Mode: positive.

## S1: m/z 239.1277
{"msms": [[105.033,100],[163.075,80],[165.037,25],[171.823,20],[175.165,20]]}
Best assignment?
Ion C13H19O4+, likely [M+H]+ of C13H18O4; structure open. Class: Benzene and substituted derivatives. Estimated probability 0.83. Eluted at 4.2 min.
Structure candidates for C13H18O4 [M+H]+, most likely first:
2-(2-hydroxypropoxy)propyl benzoate, CC(O)COC(C)COC(=O)c1ccccc1 0.16
1-(2-hydroxypropoxy)propan-2-yl benzoate, CC(O)COCC(C)OC(=O)c1ccccc1 0.07
2-(1-hydroxypropan-2-yloxy)propyl benzoate, CC(CO)OC(C)COC(=O)c1ccccc1 0.06
something else 0.71
Annotated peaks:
163.075 C10H11O2+
105.033 C7H5O+

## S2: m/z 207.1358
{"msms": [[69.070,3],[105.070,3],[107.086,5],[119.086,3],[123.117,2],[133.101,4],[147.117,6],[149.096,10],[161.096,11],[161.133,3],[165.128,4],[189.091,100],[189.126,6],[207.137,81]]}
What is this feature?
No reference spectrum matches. Formula: undetermined. Small ions: 149.096 C10H13O+. Eluted at 4.2 min.

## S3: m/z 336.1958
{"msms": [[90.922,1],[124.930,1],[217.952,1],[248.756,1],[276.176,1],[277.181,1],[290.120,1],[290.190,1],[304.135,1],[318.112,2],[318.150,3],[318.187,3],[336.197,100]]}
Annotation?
Ion C22H26NO2+, likely [M+H]+ of C22H25NO2; structure open. Eluted at 4.2 min.

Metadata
Source given for the study: environmental samples
MS platform: Q Exactive
Method: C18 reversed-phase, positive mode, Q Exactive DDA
Title: Earth Microbiome Project - EMP500 - Metabolomics v2 - Q-Exactive
